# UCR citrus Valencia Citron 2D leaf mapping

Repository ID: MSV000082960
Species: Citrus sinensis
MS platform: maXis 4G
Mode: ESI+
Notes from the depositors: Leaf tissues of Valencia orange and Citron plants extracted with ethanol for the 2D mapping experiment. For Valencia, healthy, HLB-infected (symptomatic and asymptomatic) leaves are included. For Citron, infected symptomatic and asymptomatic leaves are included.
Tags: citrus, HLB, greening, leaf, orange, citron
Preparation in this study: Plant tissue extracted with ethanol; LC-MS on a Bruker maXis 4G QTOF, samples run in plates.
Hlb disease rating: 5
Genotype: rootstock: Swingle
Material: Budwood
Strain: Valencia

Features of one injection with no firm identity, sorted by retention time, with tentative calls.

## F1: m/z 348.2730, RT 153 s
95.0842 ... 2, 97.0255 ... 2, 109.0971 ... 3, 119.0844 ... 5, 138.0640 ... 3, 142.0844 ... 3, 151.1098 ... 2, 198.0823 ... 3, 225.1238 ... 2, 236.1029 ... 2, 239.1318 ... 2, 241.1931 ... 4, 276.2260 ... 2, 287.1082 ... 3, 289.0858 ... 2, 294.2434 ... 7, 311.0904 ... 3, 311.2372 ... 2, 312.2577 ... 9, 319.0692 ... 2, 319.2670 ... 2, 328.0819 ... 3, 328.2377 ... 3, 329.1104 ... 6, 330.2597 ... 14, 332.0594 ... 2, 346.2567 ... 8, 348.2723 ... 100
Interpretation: Precursor loses H2O to 330.2597.

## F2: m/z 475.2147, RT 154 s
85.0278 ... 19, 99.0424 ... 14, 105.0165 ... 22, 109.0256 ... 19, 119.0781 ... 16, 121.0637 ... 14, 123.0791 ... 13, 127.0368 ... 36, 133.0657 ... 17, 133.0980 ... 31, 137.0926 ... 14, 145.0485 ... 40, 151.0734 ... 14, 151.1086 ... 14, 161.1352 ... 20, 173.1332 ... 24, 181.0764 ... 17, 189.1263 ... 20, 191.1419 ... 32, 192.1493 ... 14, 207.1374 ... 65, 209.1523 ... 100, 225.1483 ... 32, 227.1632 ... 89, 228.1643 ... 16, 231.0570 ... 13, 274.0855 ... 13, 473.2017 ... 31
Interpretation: Tentative composition C22H35O11+.
Peak formulas, by exact mass: 85.0278 C4H5O2+ | 99.0424 C5H7O2+ | 105.0165 C3H5O4+ | 121.0637 C8H9O+ | 123.0791 C8H11O+ | 127.0368 C6H7O3+ | 133.0657 C9H9O+ | 145.0485 C6H9O4+ | 151.0734 C9H11O2+ | 173.1332 C13H17+ | 189.1263 C13H17O+ | 191.1419 C13H19O+ | 207.1374 C13H19O2+ | 209.1523 C13H21O2+ | 225.1483 C13H21O3+ | 227.1632 C13H23O3+

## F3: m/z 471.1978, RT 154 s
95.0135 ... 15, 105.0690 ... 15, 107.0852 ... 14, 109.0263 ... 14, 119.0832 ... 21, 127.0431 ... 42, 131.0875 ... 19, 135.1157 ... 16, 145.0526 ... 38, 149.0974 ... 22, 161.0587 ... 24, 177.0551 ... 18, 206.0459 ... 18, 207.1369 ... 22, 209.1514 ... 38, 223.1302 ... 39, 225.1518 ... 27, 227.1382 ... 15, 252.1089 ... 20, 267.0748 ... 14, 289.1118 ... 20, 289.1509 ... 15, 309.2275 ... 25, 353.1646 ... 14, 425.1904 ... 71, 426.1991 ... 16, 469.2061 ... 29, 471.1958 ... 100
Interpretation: Likely Limonin, CC1(C)OC2CC(=O)OCC23C1CC(=O)C1(C)C3CCC2(C)C(c3ccoc3)OC(=O)C3OC321 (C26H30O8, [M+H]+). This scan alone may not settle the call.
Ranked candidates for C26H30O8 [M+H]+: Limonin, CC1(C)OC2CC(=O)OCC23C1CC(=O)C1(C)C3CCC2(C)C(c3ccoc3)OC(=O)C3OC321, p=71% | CC1(C)OC2CC(=O)OCC23C1CC(=O)C1(C)C3CCC2(C)C(c3ccco3)OC(=O)C3OC321, p=5% | CC1(C)OC2CCC(=O)OC23C1CC(=O)C1(C)C3CCC2(C)C(c3ccoc3)OC(=O)C3OC321, p=4% | not listed, p=20%
Peak formulas, by exact mass: 95.0135 C5H3O2+ | 105.0690 C8H9+ | 107.0852 C8H11+ | 109.0263 C6H5O2+ | 119.0832 C9H11+ | 135.1157 C10H15+ | 161.0587 C10H9O2+ | 177.0551 C10H9O3+ | 207.1369 C13H19O2+ | 209.1514 C13H21O2+ | 223.1302 C13H19O3+ | 425.1904 C25H29O6+ | 471.1958 precursor

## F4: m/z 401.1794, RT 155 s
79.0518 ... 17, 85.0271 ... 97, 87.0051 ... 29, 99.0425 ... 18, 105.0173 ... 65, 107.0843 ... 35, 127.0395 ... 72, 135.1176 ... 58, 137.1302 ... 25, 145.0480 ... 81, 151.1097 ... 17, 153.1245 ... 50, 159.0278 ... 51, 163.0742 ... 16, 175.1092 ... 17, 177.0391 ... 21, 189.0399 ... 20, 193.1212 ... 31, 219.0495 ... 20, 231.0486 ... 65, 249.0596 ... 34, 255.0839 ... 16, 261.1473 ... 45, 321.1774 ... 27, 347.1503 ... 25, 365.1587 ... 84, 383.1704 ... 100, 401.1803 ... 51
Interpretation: C19H29O9+; most likely C19H28O9 as [M+H]+. No structure assigned. This scan alone may not settle the call.
Peak formulas, by exact mass: 79.0518 C6H7+ | 85.0271 C4H5O2+ | 87.0051 C3H3O3+ | 99.0425 C5H7O2+ | 105.0173 C3H5O4+ | 107.0843 C8H11+ | 127.0395 C6H7O3+ | 135.1176 C10H15+ | 137.1302 C10H17+ | 145.0480 C6H9O4+ | 151.1097 C10H15O+ | 153.1245 C10H17O+ | 159.0278 C6H7O5+ | 163.0742 C10H11O2+ | 175.1092 C12H15O+ | 177.0391 C6H9O6+ | 189.0399 C7H9O6+ | 193.1212 C12H17O2+ | 219.0495 C8H11O7+ | 231.0486 C9H11O7+ | 249.0596 C9H13O8+ | 255.0839 C12H15O6+ | 261.1473 C16H21O3+ | 347.1503 C19H23O6+ | 365.1587 C19H25O7+ | 383.1704 C19H27O8+ | 401.1803 precursor

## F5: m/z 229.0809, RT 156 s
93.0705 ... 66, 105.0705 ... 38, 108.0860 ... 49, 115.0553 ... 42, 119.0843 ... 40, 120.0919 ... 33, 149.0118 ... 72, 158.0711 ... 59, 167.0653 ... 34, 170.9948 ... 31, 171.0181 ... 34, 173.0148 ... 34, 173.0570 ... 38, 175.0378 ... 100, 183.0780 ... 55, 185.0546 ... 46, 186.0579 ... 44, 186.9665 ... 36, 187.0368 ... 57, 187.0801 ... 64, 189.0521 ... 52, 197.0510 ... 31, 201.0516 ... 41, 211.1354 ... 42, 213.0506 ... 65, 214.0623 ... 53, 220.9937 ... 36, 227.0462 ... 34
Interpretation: Not annotated.

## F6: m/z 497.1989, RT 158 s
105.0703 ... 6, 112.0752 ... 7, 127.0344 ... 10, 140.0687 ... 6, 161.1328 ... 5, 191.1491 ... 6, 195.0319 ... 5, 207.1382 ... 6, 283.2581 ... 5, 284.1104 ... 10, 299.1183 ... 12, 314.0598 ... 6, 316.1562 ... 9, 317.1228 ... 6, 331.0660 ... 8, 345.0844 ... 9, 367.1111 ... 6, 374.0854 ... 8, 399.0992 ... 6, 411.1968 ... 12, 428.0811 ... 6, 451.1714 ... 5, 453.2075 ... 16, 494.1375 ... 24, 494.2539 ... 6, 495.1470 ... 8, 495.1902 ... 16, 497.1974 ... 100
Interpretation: Tentative composition C22H34NaO11+. This ion alone may not settle the call.

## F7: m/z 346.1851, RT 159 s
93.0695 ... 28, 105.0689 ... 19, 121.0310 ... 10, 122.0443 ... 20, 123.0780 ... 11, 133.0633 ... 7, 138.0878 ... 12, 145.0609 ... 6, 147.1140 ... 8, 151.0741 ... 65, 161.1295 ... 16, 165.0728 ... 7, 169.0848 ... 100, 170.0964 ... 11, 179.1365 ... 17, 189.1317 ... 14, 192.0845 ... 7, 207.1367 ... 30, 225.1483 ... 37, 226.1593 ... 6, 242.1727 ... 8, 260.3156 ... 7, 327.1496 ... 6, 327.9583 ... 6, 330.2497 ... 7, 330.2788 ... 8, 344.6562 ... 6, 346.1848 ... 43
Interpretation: Tentative composition C16H28NO7+.
Peak formulas, by exact mass: 93.0695 C7H9+ | 105.0689 C8H9+ | 122.0443 C3H8NO4+ | 123.0780 C8H11O+ | 133.0633 C9H9O+ | 147.1140 C11H15+ | 151.0741 C9H11O2+ | 161.1295 C12H17+ | 165.0728 C6H13O5+ | 169.0848 C9H13O3+ | 170.0964 C12H12N+ | 192.0845 C7H14NO5+ | 207.1367 C13H19O2+ | 225.1483 C13H21O3+ | 242.1727 C13H24NO3+ | 346.1848 precursor

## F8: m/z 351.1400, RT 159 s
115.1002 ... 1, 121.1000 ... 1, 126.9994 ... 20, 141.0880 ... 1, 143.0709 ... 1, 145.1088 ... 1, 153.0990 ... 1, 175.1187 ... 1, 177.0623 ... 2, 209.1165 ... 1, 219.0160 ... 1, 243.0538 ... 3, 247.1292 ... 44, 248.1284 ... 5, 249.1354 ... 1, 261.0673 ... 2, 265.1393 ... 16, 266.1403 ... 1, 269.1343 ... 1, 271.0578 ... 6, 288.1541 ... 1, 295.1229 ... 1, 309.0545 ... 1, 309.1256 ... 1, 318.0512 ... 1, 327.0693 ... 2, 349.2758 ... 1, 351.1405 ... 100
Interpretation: C16H24NaO7+; most likely C16H24O7 as [M+Na]+. No structure assigned.
Peak formulas, by exact mass: 126.9994 C3H4NaO4+ | 265.1393 C13H22NaO4+ | 351.1405 precursor

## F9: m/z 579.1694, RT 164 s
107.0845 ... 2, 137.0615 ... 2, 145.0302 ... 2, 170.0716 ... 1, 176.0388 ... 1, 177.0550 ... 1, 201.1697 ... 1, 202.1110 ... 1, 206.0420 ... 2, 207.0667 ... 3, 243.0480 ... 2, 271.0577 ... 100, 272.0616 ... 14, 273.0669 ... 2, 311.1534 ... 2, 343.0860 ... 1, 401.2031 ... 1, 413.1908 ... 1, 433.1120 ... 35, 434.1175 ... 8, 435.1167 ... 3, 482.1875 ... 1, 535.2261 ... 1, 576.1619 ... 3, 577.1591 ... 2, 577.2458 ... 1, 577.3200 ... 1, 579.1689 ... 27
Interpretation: Tentatively Isorhoifolin, CC1OC(OCC2OC(Oc3cc(O)c4c(=O)cc(-c5ccc(O)cc5)oc4c3)C(O)C(O)C2O)C(O)C(O)C1O or a related isomer (C27H30O14, [M+H]+).
Ranked candidates for C27H30O14 [M+H]+: Isorhoifolin, CC1OC(OCC2OC(Oc3cc(O)c4c(=O)cc(-c5ccc(O)cc5)oc4c3)C(O)C(O)C2O)C(O)C(O)C1O, p=66% | not listed, p=34%
Peak formulas, by exact mass: 271.0577 C15H11O5+ | 433.1120 C21H21O10+ | 579.1689 precursor

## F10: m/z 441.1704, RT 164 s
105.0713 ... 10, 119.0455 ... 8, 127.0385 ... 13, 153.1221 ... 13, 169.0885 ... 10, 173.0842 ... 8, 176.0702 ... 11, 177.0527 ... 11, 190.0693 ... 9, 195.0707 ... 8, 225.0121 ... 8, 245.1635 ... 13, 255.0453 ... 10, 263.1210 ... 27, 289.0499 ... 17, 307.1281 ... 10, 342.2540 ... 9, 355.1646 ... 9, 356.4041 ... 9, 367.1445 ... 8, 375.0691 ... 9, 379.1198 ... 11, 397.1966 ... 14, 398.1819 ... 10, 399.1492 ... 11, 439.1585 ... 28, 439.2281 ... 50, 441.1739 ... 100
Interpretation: Tentative composition C19H30NaO10+. This scan alone may not settle the call.

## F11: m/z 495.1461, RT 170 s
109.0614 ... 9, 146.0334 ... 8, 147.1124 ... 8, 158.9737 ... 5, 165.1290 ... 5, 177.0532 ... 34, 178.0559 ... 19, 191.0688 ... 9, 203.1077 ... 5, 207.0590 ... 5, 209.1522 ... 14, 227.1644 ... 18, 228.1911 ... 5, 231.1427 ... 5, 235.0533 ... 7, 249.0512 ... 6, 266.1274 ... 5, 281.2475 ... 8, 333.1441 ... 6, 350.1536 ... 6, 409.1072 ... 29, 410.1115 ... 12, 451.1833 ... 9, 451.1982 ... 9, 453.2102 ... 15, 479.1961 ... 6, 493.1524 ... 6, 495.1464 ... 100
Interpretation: Tentatively COc1cc(C=CC(=O)OCC2OC(OC(C)(C)C(=O)O)C(O)C(O)C2O)cc(OC)c1O or a related isomer (C21H28O12, [M+Na]+). This scan alone may not settle the call.
Ranked candidates for C21H28O12 [M+Na]+: COc1cc(C=CC(=O)OCC2OC(OC(C)(C)C(=O)O)C(O)C(O)C2O)cc(OC)c1O, p=58% | not listed, p=42%
Peak formulas, by exact mass: 109.0614 C5H10NaO+ | 177.0532 C10H9O3+ | 191.0688 C11H11O3+ | 207.0590 C9H12NaO4+ | 209.1522 C13H21O2+ | 227.1644 C13H23O3+ | 495.1464 precursor

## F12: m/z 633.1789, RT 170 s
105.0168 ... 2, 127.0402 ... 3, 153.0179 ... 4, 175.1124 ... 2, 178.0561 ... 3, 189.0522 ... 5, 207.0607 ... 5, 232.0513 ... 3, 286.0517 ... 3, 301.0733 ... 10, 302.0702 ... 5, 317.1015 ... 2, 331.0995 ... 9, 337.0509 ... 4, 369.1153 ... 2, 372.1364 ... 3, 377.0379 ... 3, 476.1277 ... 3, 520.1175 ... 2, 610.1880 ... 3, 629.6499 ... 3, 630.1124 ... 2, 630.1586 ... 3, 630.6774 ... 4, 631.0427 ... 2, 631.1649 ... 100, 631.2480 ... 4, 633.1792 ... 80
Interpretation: Ion formula C28H34NaO15+; adduct and structure open. This scan alone may not settle the call.

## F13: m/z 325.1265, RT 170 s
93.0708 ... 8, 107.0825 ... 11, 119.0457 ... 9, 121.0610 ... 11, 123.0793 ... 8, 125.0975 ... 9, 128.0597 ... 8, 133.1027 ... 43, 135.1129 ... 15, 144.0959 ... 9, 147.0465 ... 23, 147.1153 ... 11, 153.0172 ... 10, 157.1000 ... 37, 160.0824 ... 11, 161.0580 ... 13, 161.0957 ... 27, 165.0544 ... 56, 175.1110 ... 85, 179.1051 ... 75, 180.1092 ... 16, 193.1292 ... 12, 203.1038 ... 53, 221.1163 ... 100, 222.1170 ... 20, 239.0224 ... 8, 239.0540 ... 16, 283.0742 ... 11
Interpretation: C16H21O7+; most likely C16H20O7 as [M+H]+. No structure assigned.
Peak formulas, by exact mass: 93.0708 C7H9+ | 123.0793 C8H11O+ | 147.1153 C11H15+ | 153.0172 C7H5O4+ | 157.1000 C12H13+ | 161.0580 C10H9O2+ | 161.0957 C11H13O+ | 165.0544 C9H9O3+ | 175.1110 C12H15O+ | 179.1051 C11H15O2+ | 203.1038 C13H15O2+ | 221.1163 C13H17O3+ | 239.0540 C11H11O6+

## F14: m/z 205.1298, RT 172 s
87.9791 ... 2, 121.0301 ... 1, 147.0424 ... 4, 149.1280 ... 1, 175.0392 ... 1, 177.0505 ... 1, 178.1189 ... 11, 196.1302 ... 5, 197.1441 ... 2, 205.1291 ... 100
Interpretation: Tentative composition C10H18N2NaO+. This scan alone may not settle the call.

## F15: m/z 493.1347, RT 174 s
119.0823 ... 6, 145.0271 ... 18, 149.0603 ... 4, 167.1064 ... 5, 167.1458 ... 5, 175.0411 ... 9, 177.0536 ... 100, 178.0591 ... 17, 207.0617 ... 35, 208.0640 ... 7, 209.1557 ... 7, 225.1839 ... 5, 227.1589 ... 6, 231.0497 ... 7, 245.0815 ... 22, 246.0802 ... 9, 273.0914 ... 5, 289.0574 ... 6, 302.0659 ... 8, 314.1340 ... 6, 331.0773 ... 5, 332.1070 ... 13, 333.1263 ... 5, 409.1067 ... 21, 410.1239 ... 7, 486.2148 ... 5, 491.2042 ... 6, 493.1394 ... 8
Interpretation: Ion formula C23H25O12+; adduct and structure open. This scan alone may not settle the call.
Peak formulas, by exact mass: 145.0271 C9H5O2+ | 149.0603 C9H9O2+ | 167.1064 C10H15O2+ | 177.0536 C10H9O3+ | 207.0617 C11H11O4+ | 231.0497 C9H11O7+ | 245.0815 C14H13O4+ | 331.0773 C17H15O7+ | 409.1067 C19H21O10+

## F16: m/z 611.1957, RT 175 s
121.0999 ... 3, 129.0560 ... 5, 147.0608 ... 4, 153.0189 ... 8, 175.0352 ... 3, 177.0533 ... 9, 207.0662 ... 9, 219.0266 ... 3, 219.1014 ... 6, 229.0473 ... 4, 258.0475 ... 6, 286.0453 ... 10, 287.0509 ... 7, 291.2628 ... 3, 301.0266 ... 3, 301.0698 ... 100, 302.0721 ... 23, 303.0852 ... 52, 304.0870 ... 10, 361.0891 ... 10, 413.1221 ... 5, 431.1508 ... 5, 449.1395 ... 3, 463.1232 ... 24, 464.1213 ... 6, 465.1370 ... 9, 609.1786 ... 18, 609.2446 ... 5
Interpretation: [M+H]+ of C28H34O15; probably Hesperidin, COc1ccc(C2CC(=O)c3c(O)cc(OC4OC(COC5OC(C)C(O)C(O)C5O)C(O)C(O)C4O)cc3O2)cc1O or a near isomer. Class: Flavonoids.
Ranked candidates for C28H34O15 [M+H]+: Hesperidin, COc1ccc(C2CC(=O)c3c(O)cc(OC4OC(COC5OC(C)C(O)C(O)C5O)C(O)C(O)C4O)cc3O2)cc1O, p=34% | Neohesperidin, COc1ccc(C2CC(=O)c3c(O)cc(OC4OC(CO)C(O)C(O)C4OC4OC(C)C(O)C(O)C4O)cc3O2)cc1O, p=4% | Clematin, COc1cc(C2CC(=O)c3c(O)cc(OC4OC(COC5OC(C)C(O)C(O)C5O)C(O)C(O)C4O)cc3O2)ccc1O, p=4% | COc1ccc(C=CC(=O)c2c(O)cc(OC3OC(CO)C(O)C(O)C3OC3OC(C)C(O)C(O)C3O)cc2O)cc1O, p=4% | not listed, p=54%
Peak formulas, by exact mass: 153.0189 C7H5O4+ | 177.0533 C10H9O3+ | 219.1014 C13H15O3+ | 287.0509 C15H11O6+ | 301.0698 C16H13O6+ | 303.0852 C16H15O6+ | 361.0891 C18H17O8+ | 463.1232 C22H23O11+ | 465.1370 C22H25O11+

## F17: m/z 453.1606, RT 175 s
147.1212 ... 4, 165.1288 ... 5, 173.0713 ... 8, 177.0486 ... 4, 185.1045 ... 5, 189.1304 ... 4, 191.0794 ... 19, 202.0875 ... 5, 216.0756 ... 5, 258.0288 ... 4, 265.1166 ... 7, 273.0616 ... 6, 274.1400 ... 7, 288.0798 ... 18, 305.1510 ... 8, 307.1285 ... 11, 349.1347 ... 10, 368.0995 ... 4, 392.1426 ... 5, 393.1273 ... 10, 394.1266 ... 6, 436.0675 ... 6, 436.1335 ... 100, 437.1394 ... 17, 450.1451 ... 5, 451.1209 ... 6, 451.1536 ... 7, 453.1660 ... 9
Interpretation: Precursor loses NH3 to 436.1335. Ranked ion formulas (unconfirmed): C19H25N4O9+ (82% of fragment height); C22H26N2NaO7+ (82% of fragment height). If right, neutral C19H24N4O9, [M+H]+. If C19H25N4O9+: assigned ions: 436.1335 C19H22N3O9+, 393.1273 C18H21N2O8+, 392.1426 C18H22N3O7+, 307.1285 C15H19N2O5+, 305.1510 C16H21N2O4+, 288.0798 C10H14N3O7+, 265.1166 C13H17N2O4+, 216.0756 C11H10N3O2+, 191.0794 C10H11N2O2+, 185.1045 C12H13N2+, 177.0486 C5H9N2O5+, 173.0713 C10H9N2O+, 147.1212 C5H15N4O+.

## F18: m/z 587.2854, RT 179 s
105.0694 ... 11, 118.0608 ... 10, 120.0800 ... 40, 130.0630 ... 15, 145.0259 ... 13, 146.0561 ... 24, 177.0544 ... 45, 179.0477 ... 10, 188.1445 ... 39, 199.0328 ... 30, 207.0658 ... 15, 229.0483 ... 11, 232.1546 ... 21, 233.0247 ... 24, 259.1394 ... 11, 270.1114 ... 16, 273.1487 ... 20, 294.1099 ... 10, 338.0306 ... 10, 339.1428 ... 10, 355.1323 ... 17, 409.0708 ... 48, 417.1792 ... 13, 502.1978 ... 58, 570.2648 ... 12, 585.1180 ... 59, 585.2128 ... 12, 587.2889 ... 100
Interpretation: C33H39N4O6+; most likely C33H38N4O6 as [M+H]+. No structure assigned. This scan alone may not settle the call.
Peak formulas, by exact mass: 105.0694 C8H9+ | 118.0608 C3H8N3O2+ | 120.0800 C8H10N+ | 130.0630 C9H8N+ | 177.0544 C10H9O3+ | 179.0477 C13H7O+ | 199.0328 C7H7N2O5+ | 232.1546 C11H22NO4+ | 270.1114 C16H16NO3+ | 294.1099 C18H16NO3+ | 355.1323 C24H19O3+ | 502.1978 C28H28N3O6+ | 587.2889 precursor

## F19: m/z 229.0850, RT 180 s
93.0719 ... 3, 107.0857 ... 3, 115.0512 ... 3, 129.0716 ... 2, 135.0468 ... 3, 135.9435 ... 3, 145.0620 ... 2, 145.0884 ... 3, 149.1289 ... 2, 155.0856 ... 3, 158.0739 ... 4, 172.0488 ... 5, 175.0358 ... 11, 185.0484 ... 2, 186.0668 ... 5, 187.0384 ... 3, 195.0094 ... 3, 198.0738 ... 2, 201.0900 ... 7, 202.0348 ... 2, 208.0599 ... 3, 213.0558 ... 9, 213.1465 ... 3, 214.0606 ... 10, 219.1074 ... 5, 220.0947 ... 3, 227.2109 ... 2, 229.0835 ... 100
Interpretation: Tentative composition C14H13O3+. Possibly formed in the source.
